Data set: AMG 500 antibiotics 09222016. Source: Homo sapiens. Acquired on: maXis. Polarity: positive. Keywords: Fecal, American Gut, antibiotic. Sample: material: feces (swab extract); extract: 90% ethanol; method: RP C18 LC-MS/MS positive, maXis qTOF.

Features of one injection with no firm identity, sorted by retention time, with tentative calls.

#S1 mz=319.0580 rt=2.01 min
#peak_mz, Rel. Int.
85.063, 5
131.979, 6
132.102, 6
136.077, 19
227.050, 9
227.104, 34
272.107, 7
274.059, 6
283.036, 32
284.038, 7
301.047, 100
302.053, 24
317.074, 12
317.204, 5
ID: Precursor loses H2O to 301.047, 2 H2O to 283.036. Formula: undetermined. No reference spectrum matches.

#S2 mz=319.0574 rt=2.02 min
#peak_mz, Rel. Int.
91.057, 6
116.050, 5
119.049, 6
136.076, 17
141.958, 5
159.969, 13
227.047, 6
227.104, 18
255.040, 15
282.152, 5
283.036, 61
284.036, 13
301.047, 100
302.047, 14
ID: Precursor loses H2O to 301.047, 2 H2O to 283.036, CH2O2 + H2O to 255.040. Ranked ion formulas (unconfirmed): C9H16N2NaO7S+, score 0.67. The first would be C9H16N2O7S as [M+Na]+. If C9H16N2NaO7S+: peaks explained: 301.047 C9H14N2NaO6S+, 255.040 C8H12N2NaO4S+, 227.047 C7H12N2NaO3S+, 159.969 C4H2NO4S+, 136.076 C8H10NO+, 119.049 C8H7O+, 116.050 C8H6N+, 91.057 C4H11S+. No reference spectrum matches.

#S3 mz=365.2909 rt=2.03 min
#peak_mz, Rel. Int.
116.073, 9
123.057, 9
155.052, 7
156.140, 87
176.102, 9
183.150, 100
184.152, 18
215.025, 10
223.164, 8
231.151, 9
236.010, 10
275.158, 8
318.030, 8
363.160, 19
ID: Best ion formula, uncertain: C20H37N4O2+. This scan alone may not settle the call.

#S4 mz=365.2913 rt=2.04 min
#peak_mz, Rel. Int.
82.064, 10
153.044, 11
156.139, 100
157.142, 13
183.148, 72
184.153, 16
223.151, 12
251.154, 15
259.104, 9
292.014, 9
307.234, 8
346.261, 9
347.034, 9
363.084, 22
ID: Best ion formula, uncertain: C20H37N4O2+. This scan alone may not settle the call.

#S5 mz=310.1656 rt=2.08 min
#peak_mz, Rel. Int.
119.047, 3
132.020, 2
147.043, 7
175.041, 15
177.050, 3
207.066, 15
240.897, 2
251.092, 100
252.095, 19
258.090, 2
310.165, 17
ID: Best ion formula, uncertain: C16H24NO5+. This spectrum alone may not be enough to confirm it.
Assigned peaks: 310.165 C16H24NO5+ precursor; 251.092 C13H15O5+ (C3H9N lost)

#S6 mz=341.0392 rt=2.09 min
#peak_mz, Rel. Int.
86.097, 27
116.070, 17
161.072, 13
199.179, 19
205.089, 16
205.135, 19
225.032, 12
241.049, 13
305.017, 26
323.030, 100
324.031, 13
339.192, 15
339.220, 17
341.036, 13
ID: Precursor loses 2 H2O to 305.017. Small ions: 116.070 C5H10NO2+, 86.097 C5H12N+. Formula: undetermined. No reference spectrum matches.

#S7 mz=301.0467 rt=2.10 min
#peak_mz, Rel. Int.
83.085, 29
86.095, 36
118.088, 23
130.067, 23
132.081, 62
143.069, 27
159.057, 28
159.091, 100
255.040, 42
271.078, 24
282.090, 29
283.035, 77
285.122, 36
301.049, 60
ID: Precursor loses H2O to 283.035, CH2O2 to 255.040. Small ions: 159.091 C10H11N2+, 83.085 C6H11+. Formula: undetermined. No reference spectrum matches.

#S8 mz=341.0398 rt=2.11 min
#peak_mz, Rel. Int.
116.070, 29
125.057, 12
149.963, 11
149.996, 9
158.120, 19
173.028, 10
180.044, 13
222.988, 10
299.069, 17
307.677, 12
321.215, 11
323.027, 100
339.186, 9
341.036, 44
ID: Small ions: 116.070 C5H10NO2+. Formula: undetermined. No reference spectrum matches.

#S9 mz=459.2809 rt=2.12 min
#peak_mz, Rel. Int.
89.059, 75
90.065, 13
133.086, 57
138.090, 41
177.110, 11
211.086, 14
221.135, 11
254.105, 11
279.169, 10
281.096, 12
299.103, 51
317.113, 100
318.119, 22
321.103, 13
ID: Composition C20H43O11+; not identified further. This scan alone may not settle the call. Much of the strong signal is not assigned to this ion.

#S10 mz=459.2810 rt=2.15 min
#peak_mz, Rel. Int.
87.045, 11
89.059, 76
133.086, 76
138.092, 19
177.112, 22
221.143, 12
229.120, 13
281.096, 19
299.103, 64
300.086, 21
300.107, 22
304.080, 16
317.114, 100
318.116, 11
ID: Composition C20H43O11+; not identified further. Much of the strong signal is not assigned to this ion.

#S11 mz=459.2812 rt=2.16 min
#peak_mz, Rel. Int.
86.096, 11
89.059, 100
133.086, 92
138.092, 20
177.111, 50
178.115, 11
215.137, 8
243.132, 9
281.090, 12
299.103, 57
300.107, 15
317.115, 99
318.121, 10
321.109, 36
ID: Small ions: 138.092 C8H12NO+, 89.059 C4H9O2+, 86.096 C5H12N+. Formula: undetermined. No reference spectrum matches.

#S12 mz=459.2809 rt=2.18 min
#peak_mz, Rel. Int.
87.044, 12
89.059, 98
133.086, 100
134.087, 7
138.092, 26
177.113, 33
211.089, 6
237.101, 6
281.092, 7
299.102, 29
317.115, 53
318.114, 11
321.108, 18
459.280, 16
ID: Likely decaethylene glycol, OCCOCCOCCOCCOCCOCCOCCOCCOCCOCCO (C20H42O11, [M+H]+).
Assigned peaks: 459.280 C20H43O11+ precursor; 177.113 C8H17O4+; 133.086 C6H13O3+; 89.059 C4H9O2+; 87.044 C4H7O2+
Chance of each structure for C20H42O11 [M+H]+: decaethylene glycol, OCCOCCOCCOCCOCCOCCOCCOCCOCCOCCO, p=82%; something else, p=18%

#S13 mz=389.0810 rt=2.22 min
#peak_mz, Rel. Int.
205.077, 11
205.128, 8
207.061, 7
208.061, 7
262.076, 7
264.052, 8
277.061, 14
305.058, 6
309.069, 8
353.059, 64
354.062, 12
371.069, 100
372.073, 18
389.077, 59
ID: Precursor loses H2O to 371.069, 2 H2O to 353.059. Ranked ion formulas (unconfirmed): C18H17N2O6S+, score 0.60. The first would be C18H16N2O6S as [M+H]+. If C18H17N2O6S+: peaks explained: 371.069 C18H15N2O5S+, 353.059 C18H13N2O4S+, 309.069 C17H13N2O2S+, 305.058 C14H13N2O4S+, 277.061 C16H9N2O3+, 264.052 C12H10NO6+, 208.061 C10H10NO4+, 207.061 C6H11N2O6+. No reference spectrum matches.

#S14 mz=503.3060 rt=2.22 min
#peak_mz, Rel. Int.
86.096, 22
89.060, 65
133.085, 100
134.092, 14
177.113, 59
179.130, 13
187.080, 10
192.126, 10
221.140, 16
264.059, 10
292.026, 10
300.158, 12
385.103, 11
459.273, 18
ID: Small ions: 89.060 C4H9O2+, 86.096 C5H12N+. Formula: undetermined. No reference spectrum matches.

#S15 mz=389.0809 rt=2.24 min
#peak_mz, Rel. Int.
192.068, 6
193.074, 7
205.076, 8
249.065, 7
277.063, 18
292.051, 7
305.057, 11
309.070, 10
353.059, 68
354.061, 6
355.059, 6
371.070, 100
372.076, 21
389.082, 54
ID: Precursor loses H2O to 371.070, 2 H2O to 353.059. Ranked ion formulas (unconfirmed): C18H17N2O6S+, score 0.66. The first would be C18H16N2O6S as [M+H]+. If C18H17N2O6S+: peaks explained: 371.070 C18H15N2O5S+, 353.059 C18H13N2O4S+, 309.070 C17H13N2O2S+, 305.057 C17H9N2O4+, 277.063 C13H13N2O3S+, 249.065 C15H9N2O2+, 205.076 C14H9N2+. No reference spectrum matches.

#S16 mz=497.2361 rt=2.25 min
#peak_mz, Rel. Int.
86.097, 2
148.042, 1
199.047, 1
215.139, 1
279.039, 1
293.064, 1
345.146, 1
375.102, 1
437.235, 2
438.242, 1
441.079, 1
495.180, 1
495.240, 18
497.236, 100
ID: Best ion formula, uncertain: C20H42KO11+. Another ion of the same compound would help confirm this.

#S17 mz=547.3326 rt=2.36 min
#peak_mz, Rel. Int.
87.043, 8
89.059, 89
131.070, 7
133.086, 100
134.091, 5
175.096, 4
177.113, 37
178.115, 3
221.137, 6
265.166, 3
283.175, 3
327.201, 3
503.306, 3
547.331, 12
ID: Likely dodecaethylene glycol, OCCOCCOCCOCCOCCOCCOCCOCCOCCOCCOCCOCCO (C24H50O13, [M+H]+).
Assigned peaks: 547.331 C24H51O13+ precursor; 221.137 C10H21O5+; 177.113 C8H17O4+; 175.096 C8H15O4+; 133.086 C6H13O3+; 131.070 C6H11O3+; 89.059 C4H9O2+
Chance of each structure for C24H50O13 [M+H]+: dodecaethylene glycol, OCCOCCOCCOCCOCCOCCOCCOCCOCCOCCOCCOCCO, p=70%; something else, p=30%

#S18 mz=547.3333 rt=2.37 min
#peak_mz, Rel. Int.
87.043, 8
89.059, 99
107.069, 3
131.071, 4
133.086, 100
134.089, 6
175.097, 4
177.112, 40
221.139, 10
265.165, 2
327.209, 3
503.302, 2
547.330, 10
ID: Likely dodecaethylene glycol, OCCOCCOCCOCCOCCOCCOCCOCCOCCOCCOCCOCCO (C24H50O13, [M+H]+).
Assigned peaks: 547.330 C24H51O13+ precursor; 221.139 C10H21O5+; 177.112 C8H17O4+; 133.086 C6H13O3+; 131.071 C6H11O3+; 89.059 C4H9O2+; 87.043 C4H7O2+
Chance of each structure for C24H50O13 [M+H]+: dodecaethylene glycol, OCCOCCOCCOCCOCCOCCOCCOCCOCCOCCOCCOCCO, p=70%; something else, p=30%

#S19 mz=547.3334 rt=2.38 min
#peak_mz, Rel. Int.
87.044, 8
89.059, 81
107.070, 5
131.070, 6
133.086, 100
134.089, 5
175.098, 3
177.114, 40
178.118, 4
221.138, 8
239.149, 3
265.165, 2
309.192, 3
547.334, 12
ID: Likely dodecaethylene glycol, OCCOCCOCCOCCOCCOCCOCCOCCOCCOCCOCCOCCO (C24H50O13, [M+H]+). Likely class: Organooxygen compounds.
Assigned peaks: 547.334 C24H51O13+ precursor; 221.138 C10H21O5+; 133.086 C6H13O3+; 131.070 C6H11O3+; 107.070 C4H11O3+; 89.059 C4H9O2+; 87.044 C4H7O2+
Chance of each structure for C24H50O13 [M+H]+: dodecaethylene glycol, OCCOCCOCCOCCOCCOCCOCCOCCOCCOCCOCCOCCO, p=70%; something else, p=30%

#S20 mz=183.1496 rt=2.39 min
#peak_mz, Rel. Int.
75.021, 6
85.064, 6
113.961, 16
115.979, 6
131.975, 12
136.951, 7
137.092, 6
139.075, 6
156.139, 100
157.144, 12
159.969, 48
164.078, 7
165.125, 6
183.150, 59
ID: Ion C10H19N2O+, likely [M+H]+ of C10H18N2O; structure open.
Assigned peaks: 183.150 C10H19N2O+ precursor; 156.139 C9H18NO+ (HCN lost)

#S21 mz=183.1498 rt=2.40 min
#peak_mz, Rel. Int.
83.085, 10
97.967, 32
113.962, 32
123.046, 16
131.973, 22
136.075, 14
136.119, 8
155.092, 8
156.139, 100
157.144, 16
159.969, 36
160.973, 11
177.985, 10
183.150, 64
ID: Ion C10H19N2O+, likely [M+H]+ of C10H18N2O; structure open. Much of the strong signal is not assigned to this ion.

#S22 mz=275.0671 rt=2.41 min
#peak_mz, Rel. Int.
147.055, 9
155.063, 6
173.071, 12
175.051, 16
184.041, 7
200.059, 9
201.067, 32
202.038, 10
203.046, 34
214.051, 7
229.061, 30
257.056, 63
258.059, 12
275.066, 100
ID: Ion C13H11N2O5+, likely [M+H]+ of C13H10N2O5; structure open.
Assigned peaks: 275.066 C13H11N2O5+ precursor; 257.056 C13H9N2O4+ (H2O lost); 229.061 C12H9N2O3+ (CH2O2 lost); 214.051 C12H8NO3+ (CH3NO2 lost); 203.046 C10H7N2O3+ (C3H4O2 lost); 202.038 C10H6N2O3+•; 200.059 C11H8N2O2+•; 175.051 C9H7N2O2+; 173.071 C10H9N2O+; 147.055 C8H7N2O+

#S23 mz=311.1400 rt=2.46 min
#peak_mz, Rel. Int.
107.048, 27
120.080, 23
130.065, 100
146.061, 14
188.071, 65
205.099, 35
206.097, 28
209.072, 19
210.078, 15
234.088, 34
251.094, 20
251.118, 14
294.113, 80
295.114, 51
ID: Tentatively O=C(O)C(Cc1c[nH]c2ccccc12)NCc1ccc(O)cc1 or a related isomer (C18H18N2O3, [M+H]+).
Assigned peaks: 294.113 C18H16NO3+ (NH3 lost); 251.118 C16H15N2O+ (C2H4O2 lost); 251.094 C16H13NO2+•; 210.078 C13H10N2O+•; 206.097 C15H12N+; 188.071 C11H10NO2+; 146.061 C9H8NO+; 130.065 C9H8N+; 120.080 C8H10N+
Chance of each structure for C18H18N2O3 [M+H]+: O=C(O)C(Cc1c[nH]c2ccccc12)NCc1ccc(O)cc1, p=30%; something else, p=70%

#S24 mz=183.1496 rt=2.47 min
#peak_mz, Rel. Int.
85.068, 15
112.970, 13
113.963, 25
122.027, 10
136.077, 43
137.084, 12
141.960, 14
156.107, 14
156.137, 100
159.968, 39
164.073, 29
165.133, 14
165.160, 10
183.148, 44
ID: Best ion formula, uncertain: C10H19N2O+. Much of the strong signal is not assigned to this ion.

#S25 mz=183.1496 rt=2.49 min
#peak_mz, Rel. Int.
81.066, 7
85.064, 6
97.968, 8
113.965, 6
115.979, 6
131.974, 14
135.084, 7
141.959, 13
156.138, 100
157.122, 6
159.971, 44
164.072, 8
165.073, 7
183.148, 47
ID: Ion C10H19N2O+, likely [M+H]+ of C10H18N2O; structure open.
Assigned peaks: 183.148 C10H19N2O+ precursor; 156.138 C9H18NO+ (HCN lost); 85.064 C5H9O+ (C5H10N2 lost)

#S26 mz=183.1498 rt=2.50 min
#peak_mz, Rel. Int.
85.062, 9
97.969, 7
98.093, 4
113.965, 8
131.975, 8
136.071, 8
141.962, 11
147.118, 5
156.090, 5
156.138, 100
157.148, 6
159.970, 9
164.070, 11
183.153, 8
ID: Ion C10H19N2O+, likely [M+H]+ of C10H18N2O; structure open. This scan alone may not settle the call.
Assigned peaks: 156.138 C9H18NO+ (HCN lost)

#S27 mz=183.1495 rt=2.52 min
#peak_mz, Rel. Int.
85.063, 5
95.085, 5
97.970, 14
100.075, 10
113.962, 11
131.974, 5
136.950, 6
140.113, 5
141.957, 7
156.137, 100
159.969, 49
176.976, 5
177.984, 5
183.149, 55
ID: Ion C10H19N2O+, likely [M+H]+ of C10H18N2O; structure open.
Assigned peaks: 183.149 C10H19N2O+ precursor; 156.137 C9H18NO+ (HCN lost); 100.075 C5H10NO+ (C5H9N lost); 95.085 C7H11+ (C3H8N2O lost)

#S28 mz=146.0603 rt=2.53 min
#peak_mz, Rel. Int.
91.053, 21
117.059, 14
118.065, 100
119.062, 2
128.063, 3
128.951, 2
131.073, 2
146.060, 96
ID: Composition C9H8NO+; not identified further. This scan alone may not settle the call.
Assigned peaks: 146.060 C9H8NO+ precursor; 118.065 C8H8N+ (CO lost)

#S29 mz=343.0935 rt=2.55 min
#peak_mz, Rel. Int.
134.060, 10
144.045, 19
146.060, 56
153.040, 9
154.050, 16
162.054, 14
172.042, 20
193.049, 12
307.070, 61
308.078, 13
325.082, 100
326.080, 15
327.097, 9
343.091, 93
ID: Ion C17H15N2O6+, likely [M+H]+ of C17H14N2O6; structure open.
Assigned peaks: 343.091 C17H15N2O6+ precursor; 325.082 C17H13N2O5+ (H2O lost); 308.078 C17H12N2O4+•; 307.070 C17H11N2O4+ (2 H2O lost); 193.049 C10H9O4+; 162.054 C9H8NO2+; 154.050 C7H8NO3+; 146.060 C9H8NO+; 134.060 C8H8NO+
